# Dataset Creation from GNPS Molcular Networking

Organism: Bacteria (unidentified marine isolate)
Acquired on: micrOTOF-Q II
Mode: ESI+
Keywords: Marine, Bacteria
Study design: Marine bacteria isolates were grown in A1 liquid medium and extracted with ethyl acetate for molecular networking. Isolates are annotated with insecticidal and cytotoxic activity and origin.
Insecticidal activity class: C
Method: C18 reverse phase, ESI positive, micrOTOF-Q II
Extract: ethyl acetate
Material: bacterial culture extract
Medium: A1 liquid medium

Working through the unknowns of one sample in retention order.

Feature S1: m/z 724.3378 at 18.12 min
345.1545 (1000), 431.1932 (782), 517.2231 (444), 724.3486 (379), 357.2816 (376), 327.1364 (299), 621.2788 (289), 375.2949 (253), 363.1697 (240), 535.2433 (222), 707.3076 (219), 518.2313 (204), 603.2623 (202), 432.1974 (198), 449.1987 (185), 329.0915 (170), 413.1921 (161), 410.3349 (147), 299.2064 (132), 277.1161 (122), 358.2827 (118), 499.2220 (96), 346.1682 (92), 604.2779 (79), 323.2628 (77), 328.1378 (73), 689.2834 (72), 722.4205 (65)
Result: Ranked ion formulas (unconfirmed): C32H54NO17+, score 0.48; C39H50NO12+, score 0.10. Losses from the precursor: NH3 to 707.3076.

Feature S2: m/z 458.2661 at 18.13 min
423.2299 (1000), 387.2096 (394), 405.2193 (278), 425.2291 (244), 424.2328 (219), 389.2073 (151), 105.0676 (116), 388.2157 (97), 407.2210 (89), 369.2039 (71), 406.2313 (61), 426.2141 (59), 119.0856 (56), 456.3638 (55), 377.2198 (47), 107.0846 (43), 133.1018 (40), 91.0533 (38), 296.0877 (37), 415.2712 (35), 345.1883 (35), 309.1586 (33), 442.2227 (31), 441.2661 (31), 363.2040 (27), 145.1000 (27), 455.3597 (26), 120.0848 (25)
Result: Ranked ion formulas (unconfirmed): C23H41NO6P+, score 0.33; C25H36N3O5+, score 0.13; C30H36NO3+, score 0.10. Losses from the precursor: H2O + NH3 to 423.2299.

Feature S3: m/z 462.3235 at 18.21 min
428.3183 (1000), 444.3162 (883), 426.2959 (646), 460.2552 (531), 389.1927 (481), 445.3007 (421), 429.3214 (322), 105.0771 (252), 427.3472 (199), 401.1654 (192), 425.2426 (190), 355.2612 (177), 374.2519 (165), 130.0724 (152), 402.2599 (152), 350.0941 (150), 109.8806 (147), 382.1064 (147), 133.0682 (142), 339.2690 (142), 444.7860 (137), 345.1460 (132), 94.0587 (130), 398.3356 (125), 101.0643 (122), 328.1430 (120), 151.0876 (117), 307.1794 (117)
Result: Best ion formula, uncertain: C27H44NO5+.

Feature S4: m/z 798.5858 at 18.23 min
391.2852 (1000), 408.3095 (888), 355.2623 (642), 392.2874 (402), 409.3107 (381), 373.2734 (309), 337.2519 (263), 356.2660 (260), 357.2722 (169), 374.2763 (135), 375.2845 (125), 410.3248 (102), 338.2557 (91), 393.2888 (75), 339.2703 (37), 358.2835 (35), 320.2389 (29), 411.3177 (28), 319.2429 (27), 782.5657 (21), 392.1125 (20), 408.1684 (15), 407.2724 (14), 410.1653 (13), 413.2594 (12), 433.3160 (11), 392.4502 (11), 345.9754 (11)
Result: Best ion formula, uncertain: C48H80NO8+. Another ion of the same compound would help confirm this.
Fragment ions: 410.3248: C24H44NO4+ | 408.3095: C24H42NO4+ | 375.2845: C24H39O3+ | 373.2734: C24H37O3+ | 355.2623: C24H35O2+ | 337.2519: C24H33O+

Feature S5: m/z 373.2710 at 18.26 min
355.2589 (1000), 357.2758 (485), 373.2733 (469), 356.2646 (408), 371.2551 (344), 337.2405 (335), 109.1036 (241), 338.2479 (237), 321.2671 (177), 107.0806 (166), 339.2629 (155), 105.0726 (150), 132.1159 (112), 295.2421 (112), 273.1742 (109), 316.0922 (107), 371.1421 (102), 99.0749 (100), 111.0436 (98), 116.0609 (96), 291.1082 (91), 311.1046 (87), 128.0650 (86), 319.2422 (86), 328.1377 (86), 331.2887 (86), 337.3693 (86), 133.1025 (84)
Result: Composition C24H37O3+; not identified further. This scan alone may not settle the call.

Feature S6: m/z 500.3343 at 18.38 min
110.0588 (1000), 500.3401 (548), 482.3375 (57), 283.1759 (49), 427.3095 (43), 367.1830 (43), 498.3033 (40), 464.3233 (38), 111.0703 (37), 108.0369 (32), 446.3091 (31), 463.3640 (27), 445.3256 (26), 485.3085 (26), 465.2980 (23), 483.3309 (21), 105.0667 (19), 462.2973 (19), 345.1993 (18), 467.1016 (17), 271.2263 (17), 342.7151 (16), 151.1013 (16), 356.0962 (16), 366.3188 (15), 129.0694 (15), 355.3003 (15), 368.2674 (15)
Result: C30H46NO5+; most likely C30H45NO5 as [M+H]+. No structure assigned. This scan alone may not settle the call.
Fragment ions: 500.3401: C30H46NO5+ precursor | 110.0588: C6H8NO+

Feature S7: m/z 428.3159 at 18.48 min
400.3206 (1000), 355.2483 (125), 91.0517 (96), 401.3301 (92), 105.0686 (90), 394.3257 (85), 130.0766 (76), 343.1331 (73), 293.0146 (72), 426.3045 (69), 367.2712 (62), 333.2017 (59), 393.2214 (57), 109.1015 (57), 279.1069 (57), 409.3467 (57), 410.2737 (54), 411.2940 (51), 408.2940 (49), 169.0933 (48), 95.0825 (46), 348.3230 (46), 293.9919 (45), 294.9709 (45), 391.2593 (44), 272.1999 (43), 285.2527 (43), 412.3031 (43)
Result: Losses from the precursor: CO to 400.3206. Low-mass fragments fit 109.1015 C8H13+.

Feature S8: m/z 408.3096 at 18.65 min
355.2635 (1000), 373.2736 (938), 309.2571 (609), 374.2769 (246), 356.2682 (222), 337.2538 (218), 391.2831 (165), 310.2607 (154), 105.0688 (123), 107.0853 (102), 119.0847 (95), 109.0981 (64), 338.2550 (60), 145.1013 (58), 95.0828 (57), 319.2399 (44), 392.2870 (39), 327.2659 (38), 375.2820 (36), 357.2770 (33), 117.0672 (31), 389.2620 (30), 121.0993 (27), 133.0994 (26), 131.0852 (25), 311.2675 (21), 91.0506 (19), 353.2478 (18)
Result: C24H42NO4+; most likely C24H38O4 as [M+NH4]+. No structure assigned. Likely class: Steroids and steroid derivatives.
Fragment ions: 391.2831: C24H39O4+ (loss of NH3) | 373.2736: C24H37O3+ (loss of H2O + NH3) | 355.2635: C24H35O2+ (loss of 2 H2O + NH3) | 337.2538: C24H33O+ (loss of H9NO3) | 319.2399: C24H31+ (loss of H11NO4) | 309.2571: C23H33+ (loss of CH9NO4) | 145.1013: C11H13+ | 119.0847: C9H11+ | 107.0853: C8H11+ | 105.0688: C8H9+
Possible structures for C24H38O4 [M+NH4]+ (probability): 3a,7k-chenodeoxy-cholic-acid, CC(CCC(=O)O)C1CCC2C3C(=O)CC4CC(O)CCC4(C)C3CCC12C: 0.30 | 12alpha-hydroxy-3-oxo-5beta-cholan-24-oate, CC(CCC(=O)O)C1CCC2C3CCC4CC(=O)CCC4(C)C3CC(O)C12C: 0.17 | CC(CCC(=O)O)C1CCC2C3CC(=O)C4CC(O)CCC4(C)C3CCC12C: 0.05 | something else: 0.48

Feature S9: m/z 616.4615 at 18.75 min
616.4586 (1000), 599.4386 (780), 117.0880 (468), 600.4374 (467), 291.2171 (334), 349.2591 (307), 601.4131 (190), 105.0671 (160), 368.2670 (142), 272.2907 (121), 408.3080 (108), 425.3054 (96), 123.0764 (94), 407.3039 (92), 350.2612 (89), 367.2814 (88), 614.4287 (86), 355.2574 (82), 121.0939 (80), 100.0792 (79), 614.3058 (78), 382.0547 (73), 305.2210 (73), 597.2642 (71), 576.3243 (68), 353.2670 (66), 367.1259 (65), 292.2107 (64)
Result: Ranked ion formulas (unconfirmed): C36H62N3O5+, score 0.20.

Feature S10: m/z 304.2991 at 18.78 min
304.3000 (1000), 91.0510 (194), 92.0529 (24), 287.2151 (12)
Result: Best ion formula, uncertain: C21H38N+. This scan alone may not settle the call.

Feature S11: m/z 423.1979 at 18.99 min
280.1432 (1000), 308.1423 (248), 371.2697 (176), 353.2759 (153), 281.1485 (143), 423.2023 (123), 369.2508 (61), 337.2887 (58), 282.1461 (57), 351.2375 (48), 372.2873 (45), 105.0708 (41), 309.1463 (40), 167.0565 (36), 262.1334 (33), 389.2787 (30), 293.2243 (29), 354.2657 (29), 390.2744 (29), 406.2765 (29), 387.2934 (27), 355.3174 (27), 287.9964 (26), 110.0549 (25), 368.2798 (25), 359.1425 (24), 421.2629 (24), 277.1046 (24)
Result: C23H27N4O4+; most likely C23H26N4O4 as [M+H]+. No structure assigned. This scan alone may not settle the call.
Fragment ions: 423.2023: C23H27N4O4+ precursor | 280.1432: C17H18N3O+ | 105.0708: C8H9+
Possible structures for C23H26N4O4 [M+H]+ (probability): CCC(C)C(NC(=O)c1cc2c(cn1)[nH]c1ccccc12)C(=O)N1CCCC1C(=O)O: 0.13 | CC(C)CC(NC(=O)c1cc2c(cn1)[nH]c1ccccc12)C(=O)N1CCCC1C(=O)O: 0.11 | something else: 0.76

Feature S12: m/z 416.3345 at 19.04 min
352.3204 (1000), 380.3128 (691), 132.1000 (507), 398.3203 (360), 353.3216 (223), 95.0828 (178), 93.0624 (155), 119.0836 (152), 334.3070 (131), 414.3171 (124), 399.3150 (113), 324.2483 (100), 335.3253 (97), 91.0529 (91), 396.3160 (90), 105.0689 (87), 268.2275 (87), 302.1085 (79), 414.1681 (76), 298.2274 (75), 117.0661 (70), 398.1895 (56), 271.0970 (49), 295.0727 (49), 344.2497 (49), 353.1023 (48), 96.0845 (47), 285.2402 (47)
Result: Ranked ion formulas (unconfirmed): C23H46NO5+, score 0.88. If right, neutral C23H45NO5, [M+H]+. Under C23H46NO5+: assigned ions: 398.3203 C23H44NO4+, 380.3128 C23H42NO3+, 352.3204 C22H42NO2+, 334.3070 C22H40NO+, 285.2402 C17H33O3+, 268.2275 C16H30NO2+, 132.1000 C6H14NO2+, 119.0836 C9H11+, 105.0689 C8H9+, 91.0529 C7H7+. Losses from the precursor: H2O to 398.3203, 2 H2O to 380.3128.

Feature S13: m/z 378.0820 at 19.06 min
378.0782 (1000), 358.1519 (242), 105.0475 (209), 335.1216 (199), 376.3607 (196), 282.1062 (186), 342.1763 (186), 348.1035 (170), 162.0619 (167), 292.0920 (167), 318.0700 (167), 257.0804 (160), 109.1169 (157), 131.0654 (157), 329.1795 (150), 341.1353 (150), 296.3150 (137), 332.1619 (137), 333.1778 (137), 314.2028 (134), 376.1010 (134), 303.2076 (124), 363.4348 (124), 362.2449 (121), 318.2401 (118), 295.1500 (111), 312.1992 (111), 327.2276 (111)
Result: Best ion formula, uncertain: C21H13N3NaO3+. Another ion of the same compound would help confirm this. Some main peaks are unassigned, so the spectrum may be mixed.

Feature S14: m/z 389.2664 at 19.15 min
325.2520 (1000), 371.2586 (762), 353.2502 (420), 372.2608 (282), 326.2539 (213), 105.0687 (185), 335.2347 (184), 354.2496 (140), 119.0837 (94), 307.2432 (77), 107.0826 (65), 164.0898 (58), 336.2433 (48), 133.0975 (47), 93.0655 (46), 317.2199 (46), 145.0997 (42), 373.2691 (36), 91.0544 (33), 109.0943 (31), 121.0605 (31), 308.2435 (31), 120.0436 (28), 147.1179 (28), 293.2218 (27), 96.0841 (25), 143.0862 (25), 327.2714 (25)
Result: [M+H]+ of C24H36O4; a weak lead is 3,12-Diketocholanic acid, CC(CCC(=O)O)C1CCC2C3CCC4CC(=O)CCC4(C)C3CC(=O)C12C or something close to it.
Fragment ions: 371.2586: C24H35O3+ (loss of H2O) | 335.2347: C24H31O+ (loss of 3 H2O) | 325.2520: C23H33O+ (loss of CH2O2 + H2O) | 307.2432: C23H31+ (loss of CH6O4) | 145.0997: C11H13+ | 119.0837: C9H11+ | 105.0687: C8H9+
Possible structures for C24H36O4 [M+H]+ (probability): 3,12-Diketocholanic acid, CC(CCC(=O)O)C1CCC2C3CCC4CC(=O)CCC4(C)C3CC(=O)C12C: 0.32 | 7,12-Dioxo-5beta-cholan-24-oic acid, CC(CCC(=O)O)C1CCC2C3C(=O)CC4CCCCC4(C)C3CC(=O)C12C: 0.05 | something else: 0.63

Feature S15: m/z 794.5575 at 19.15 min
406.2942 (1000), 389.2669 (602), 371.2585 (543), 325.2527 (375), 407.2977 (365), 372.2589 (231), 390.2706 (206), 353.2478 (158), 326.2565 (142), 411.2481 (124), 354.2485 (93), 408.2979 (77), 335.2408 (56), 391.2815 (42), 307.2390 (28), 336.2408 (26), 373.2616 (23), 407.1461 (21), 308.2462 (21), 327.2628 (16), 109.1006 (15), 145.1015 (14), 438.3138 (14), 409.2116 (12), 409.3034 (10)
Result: C48H76NO8+; most likely C24H36O4 as [2M+NH4]+. No structure assigned. Likely class: Steroids and steroid derivatives. Another ion of the same compound would help confirm this.
Fragment ions: 411.2481: C26H35O4+ | 408.2979: C20H42NO7+ | 406.2942: C24H40NO4+ | 391.2815: C24H39O4+ | 389.2669: C24H37O4+ | 371.2585: C24H35O3+ | 354.2485: C16H36NO7+ | 335.2408: C17H35O6+ | 325.2527: C23H33O+

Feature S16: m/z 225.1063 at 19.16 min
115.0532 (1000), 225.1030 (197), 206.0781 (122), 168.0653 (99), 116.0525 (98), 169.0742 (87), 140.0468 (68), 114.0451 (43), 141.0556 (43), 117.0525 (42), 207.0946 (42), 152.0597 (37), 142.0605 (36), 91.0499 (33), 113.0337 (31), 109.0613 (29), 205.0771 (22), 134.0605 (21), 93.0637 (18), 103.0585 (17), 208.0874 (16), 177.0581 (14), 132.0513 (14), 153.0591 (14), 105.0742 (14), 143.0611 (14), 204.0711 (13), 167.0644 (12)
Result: Ranked ion formulas (unconfirmed): C11H17N2OS+, score 0.37.

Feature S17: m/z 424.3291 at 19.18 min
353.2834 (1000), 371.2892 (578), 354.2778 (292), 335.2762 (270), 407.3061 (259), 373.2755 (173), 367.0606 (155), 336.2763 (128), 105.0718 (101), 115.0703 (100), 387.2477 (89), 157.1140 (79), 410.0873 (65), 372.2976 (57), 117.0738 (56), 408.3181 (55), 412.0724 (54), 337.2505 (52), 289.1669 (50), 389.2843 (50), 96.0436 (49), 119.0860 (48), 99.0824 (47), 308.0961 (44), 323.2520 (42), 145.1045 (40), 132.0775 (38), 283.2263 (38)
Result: Ranked ion formulas (unconfirmed): C27H42N3O+, score 0.48.

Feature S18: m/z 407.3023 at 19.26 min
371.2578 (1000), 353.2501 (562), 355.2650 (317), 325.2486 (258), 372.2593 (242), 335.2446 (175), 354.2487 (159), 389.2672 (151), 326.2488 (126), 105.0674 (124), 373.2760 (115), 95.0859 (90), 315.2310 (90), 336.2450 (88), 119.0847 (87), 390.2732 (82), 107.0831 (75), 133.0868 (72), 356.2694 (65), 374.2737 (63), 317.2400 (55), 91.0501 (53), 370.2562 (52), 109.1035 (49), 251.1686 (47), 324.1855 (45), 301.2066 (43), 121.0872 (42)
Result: Ranked ion formulas (unconfirmed): C22H39N4O3+, score 0.87. If right, neutral C22H38N4O3, [M+H]+. Under C22H39N4O3+: peaks explained: 390.2732 C22H36N3O3+, 355.2650 C18H35N4O3+, 354.2487 C22H32N3O+, 353.2501 C18H33N4O3+, 336.2450 C22H30N3+, 335.2446 C18H31N4O2+, 325.2486 C18H33N2O3+, 121.0872 C5H13O3+, 119.0847 C9H11+, 95.0859 C7H11+, 91.0501 C2H7N2O2+.

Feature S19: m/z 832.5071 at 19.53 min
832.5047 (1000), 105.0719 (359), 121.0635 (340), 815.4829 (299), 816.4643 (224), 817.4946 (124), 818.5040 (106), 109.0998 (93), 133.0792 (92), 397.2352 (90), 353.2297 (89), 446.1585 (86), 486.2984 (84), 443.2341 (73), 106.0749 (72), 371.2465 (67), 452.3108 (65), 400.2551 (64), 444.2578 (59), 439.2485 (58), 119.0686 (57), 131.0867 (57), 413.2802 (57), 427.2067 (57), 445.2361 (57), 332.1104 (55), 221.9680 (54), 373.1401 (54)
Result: Losses from the precursor: NH3 to 815.4829. Low-mass fragments fit 119.0686 C5H11O3+.
